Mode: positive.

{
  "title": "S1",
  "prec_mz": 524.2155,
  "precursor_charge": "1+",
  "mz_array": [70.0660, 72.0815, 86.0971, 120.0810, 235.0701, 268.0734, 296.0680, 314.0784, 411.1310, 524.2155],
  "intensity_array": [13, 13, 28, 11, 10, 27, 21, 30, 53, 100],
  "ion": ["C4H8N+", "C4H10N+", "C5H12N+", "C8H10N+", "C9H12N2NaO4+", "", "C10H15N3NaO4S+", "", "C15H24N4NaO6S+", "C21H35N5NaO7S+ (precursor)"]
}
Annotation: C21H35N5NaO7S+; most likely C21H35N5O7S as [M+Na]+. No structure assigned. Likely class: Polypeptides. Another ion of the same compound would help confirm this. Eluted at 173 s.

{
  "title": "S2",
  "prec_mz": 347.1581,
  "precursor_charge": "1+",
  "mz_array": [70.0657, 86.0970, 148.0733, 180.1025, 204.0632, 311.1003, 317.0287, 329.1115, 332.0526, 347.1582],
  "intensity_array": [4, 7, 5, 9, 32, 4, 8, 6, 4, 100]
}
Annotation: By mass alone: 86.0970 C5H12N+, 70.0657 C4H8N+. Often a marker: 86.0970 (leucine or isoleucine immonium); isomers are possible. Eluted at 173 s.

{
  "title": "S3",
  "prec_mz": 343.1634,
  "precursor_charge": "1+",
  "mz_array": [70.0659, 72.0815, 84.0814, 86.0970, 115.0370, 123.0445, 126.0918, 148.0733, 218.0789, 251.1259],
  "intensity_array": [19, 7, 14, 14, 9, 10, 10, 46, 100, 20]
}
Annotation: By mass alone: 126.0918 C7H12NO+, 123.0445 C7H7O2+, 86.0970 C5H12N+, 84.0814 C5H10N+, 72.0815 C4H10N+. Eluted at 174 s.

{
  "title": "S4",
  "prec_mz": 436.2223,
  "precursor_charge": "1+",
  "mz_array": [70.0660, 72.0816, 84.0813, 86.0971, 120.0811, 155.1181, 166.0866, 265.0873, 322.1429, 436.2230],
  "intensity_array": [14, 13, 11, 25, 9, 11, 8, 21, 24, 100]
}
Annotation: Formula candidates: C20H31ClN7O2+ (81% of fragment height). By mass alone: 155.1181 C8H15N2O+, 120.0811 C8H10N+, 86.0971 C5H12N+, 84.0813 C5H10N+. Often a marker: 120.0811 (phenylalanine immonium), 86.0971 (leucine or isoleucine immonium), 84.0813 (lysine or pipecolate immonium); isomers are possible. Eluted at 174 s.

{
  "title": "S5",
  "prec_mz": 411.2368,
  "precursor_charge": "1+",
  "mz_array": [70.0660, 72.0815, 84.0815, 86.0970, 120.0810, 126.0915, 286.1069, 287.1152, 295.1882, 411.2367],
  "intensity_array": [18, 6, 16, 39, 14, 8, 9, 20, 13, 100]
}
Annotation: By mass alone: 126.0915 C7H12NO+, 120.0810 C8H10N+, 86.0970 C5H12N+, 84.0815 C5H10N+, 72.0815 C4H10N+. Often a marker: 120.0810 (phenylalanine immonium), 86.0970 (leucine or isoleucine immonium), 84.0815 (lysine or pipecolate immonium); isomers are possible. Eluted at 175 s.

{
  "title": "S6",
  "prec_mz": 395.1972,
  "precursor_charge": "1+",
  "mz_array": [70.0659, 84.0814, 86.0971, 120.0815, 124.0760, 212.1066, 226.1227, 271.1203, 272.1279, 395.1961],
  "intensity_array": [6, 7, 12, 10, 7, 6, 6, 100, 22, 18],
  "ion": ["C4H8N+", "C5H10N+", "C5H12N+", "C8H10N+", "C7H10NO+", "C14H14NO+", "C15H16NO+", "C16H17NO3+•", "C16H18NO3+", "C23H27N2O4+ (precursor)"]
}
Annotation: Ion formula probably C23H27N2O4+. This scan alone may not settle the call. Eluted at 177 s.

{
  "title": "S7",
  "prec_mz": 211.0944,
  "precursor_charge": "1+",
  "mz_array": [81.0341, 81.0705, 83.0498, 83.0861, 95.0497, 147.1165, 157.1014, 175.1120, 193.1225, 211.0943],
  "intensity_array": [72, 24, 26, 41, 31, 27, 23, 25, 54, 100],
  "ion": ["C5H5O+", "C6H9+", "C5H7O+", "C6H11+", "C6H7O+", "", "", "", "", "C9H16NaO4+ (precursor)"]
}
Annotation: Ion formula probably C9H16NaO4+. Eluted at 178 s.
Ranked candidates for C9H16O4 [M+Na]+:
- Azelaic acid, O=C(O)CCCCCCCC(=O)O: 0.27
- Suberic acid monomethyl ester, COC(=O)CCCCCCC(=O)O: 0.04
- something else: 0.69

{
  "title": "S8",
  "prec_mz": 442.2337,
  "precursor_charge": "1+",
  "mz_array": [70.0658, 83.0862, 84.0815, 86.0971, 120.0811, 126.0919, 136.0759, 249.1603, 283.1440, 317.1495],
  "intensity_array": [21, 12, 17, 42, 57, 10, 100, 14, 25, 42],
  "ion": ["C4H8N+", "C6H11+", "C5H10N+", "C5H12N+", "C8H10N+", "C7H12NO+", "C8H10NO+", "C14H21N2O2+", "C17H19N2O2+", "C17H21N2O4+"]
}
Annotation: [M+H]+ of C24H31N3O5; a weak lead is Phe-Tyr-Leu, CC(C)CC(NC(=O)C(Cc1ccc(O)cc1)NC(=O)C(N)Cc1ccccc1)C(=O)O or something close to it. Eluted at 179 s.
Ranked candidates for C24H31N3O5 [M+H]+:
- Tyr-Phe-Leu, CC(C)CC(NC(=O)C(Cc1ccccc1)NC(=O)C(N)Cc1ccc(O)cc1)C(=O)O: 0.09
- Phe-Tyr-Ile, CCC(C)C(NC(=O)C(Cc1ccc(O)cc1)NC(=O)C(N)Cc1ccccc1)C(=O)O: 0.05
- Phe-Tyr-Leu, CC(C)CC(NC(=O)C(Cc1ccc(O)cc1)NC(=O)C(N)Cc1ccccc1)C(=O)O: 0.03
- Tyr-Phe-Ile, CCC(C)C(NC(=O)C(Cc1ccccc1)NC(=O)C(N)Cc1ccc(O)cc1)C(=O)O: 0.03
- Tyr-Leu-Phe, CC(C)CC(NC(=O)C(N)Cc1ccc(O)cc1)C(=O)NC(Cc1ccccc1)C(=O)O: 0.03
- something else: 0.77

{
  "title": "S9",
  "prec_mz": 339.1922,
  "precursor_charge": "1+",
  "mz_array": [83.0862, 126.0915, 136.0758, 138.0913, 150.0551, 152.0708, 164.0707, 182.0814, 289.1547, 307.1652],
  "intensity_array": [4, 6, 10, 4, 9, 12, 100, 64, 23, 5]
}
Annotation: Formula candidates: C17H27N2O5+ (93% of fragment height). The first would be C17H26N2O5 as [M+H]+. If C17H27N2O5+: assigned ions: 307.1652 C16H23N2O4+, 289.1547 C16H21N2O3+, 182.0814 C9H12NO3+, 164.0707 C9H10NO2+, 152.0708 C8H10NO2+, 150.0551 C8H8NO2+, 138.0913 C8H12NO+, 136.0758 C8H10NO+, 126.0915 C7H12NO+. Eluted at 180 s.

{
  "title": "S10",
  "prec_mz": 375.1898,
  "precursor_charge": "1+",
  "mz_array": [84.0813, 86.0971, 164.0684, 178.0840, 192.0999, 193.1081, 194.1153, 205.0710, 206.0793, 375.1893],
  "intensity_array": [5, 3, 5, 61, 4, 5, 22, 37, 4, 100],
  "ion": ["C5H10N+", "C5H12N+", "C7H11NNaO2+", "C8H13NNaO2+", "C9H15NNaO2+", "C8H17O5+", "C9H17NNaO2+", "C9H12NNaO3+•", "C9H13NNaO3+", "C18H28N2NaO5+ (precursor)"]
}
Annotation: Ion formula probably C18H28N2NaO5+. Eluted at 181 s.

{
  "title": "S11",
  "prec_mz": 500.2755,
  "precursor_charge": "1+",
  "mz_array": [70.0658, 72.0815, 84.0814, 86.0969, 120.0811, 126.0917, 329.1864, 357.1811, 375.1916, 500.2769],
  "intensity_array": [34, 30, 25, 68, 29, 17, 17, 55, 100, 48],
  "ion": ["C4H8N+", "C4H10N+", "C5H10N+", "C5H12N+", "C8H10N+", "C7H12NO+", "C19H25N2O3+", "C20H25N2O4+", "C20H27N2O5+", "C27H38N3O6+ (precursor)"]
}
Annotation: C27H38N3O6+; most likely C27H37N3O6 as [M+H]+. No structure assigned. This scan alone may not settle the call. Eluted at 182 s.

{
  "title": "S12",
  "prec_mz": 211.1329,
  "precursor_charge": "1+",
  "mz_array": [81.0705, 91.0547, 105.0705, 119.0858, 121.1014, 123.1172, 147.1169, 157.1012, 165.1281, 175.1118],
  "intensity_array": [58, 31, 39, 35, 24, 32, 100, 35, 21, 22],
  "ion": ["C6H9+", "C7H7+", "C8H9+", "C9H11+", "C9H13+", "C9H15+", "C11H15+", "C12H13+", "C11H17O+", "C12H15O+"]
}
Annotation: A weak lead: FA 12:2;O2, C12H20O4, [M+H-H2O]+. Eluted at 182 s.

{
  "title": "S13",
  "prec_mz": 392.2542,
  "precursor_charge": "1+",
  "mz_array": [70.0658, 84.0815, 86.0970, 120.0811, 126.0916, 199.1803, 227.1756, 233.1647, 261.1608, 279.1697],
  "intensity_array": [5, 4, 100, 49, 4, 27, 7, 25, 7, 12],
  "ion": ["C4H8N+", "C5H10N+", "C5H12N+", "C8H10N+", "", "C11H23N2O+", "C12H23N2O2+", "C14H21N2O+", "C15H21N2O2+", ""]
}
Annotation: [M+H]+ of C21H33N3O4; a weak lead is Leu-Phe-Ile, CCC(C)C(NC(=O)C(Cc1ccccc1)NC(=O)C(N)CC(C)C)C(=O)O or something close to it. Eluted at 182 s.
Ranked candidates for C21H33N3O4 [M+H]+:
- Ile-Phe-Ile, CCC(C)C(N)C(=O)NC(Cc1ccccc1)C(=O)NC(C(=O)O)C(C)CC: 0.09
- Leu-Phe-Ile, CCC(C)C(NC(=O)C(Cc1ccccc1)NC(=O)C(N)CC(C)C)C(=O)O: 0.07
- Leu-Phe-Leu, CC(C)CC(N)C(=O)NC(Cc1ccccc1)C(=O)NC(CC(C)C)C(=O)O: 0.05
- Ile-Phe-Leu, CCC(C)C(N)C(=O)NC(Cc1ccccc1)C(=O)NC(CC(C)C)C(=O)O: 0.03
- something else: 0.76

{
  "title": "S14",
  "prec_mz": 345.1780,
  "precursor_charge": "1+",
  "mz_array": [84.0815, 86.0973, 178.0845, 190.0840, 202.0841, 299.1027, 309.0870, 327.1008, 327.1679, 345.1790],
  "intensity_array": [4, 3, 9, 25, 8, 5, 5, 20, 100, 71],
  "ion": ["", "", "C8H13NNaO2+", "C9H13NNaO2+", "C10H13NNaO2+", "", "", "", "C17H24N2NaO3+", "C17H26N2NaO4+ (precursor)"]
}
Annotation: Ion formula probably C17H26N2NaO4+. Another ion of the same compound would help confirm this. Eluted at 184 s.

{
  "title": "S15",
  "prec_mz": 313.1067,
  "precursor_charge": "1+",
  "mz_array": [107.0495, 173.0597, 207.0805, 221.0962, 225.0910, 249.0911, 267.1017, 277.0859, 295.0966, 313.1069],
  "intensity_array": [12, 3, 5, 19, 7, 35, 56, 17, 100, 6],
  "ion": ["C7H7O+", "", "C15H11O+", "C16H13O+", "C15H13O2+", "C17H13O2+", "C17H15O3+", "C18H13O3+", "C18H15O4+", "C18H17O5+ (precursor)"]
}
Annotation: C18H17O5+; most likely C18H16O5 as [M+H]+. No structure assigned. Eluted at 185 s.

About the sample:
Sample origin: Homo sapiens
Instrument: Q Exactive
Material: feces
Extract: methanol-water (1:1)
Treatment: anti-inflammatory diet
Method: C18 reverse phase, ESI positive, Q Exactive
Clinical group: rheumatoid arthritis
Time: visit T2
Project: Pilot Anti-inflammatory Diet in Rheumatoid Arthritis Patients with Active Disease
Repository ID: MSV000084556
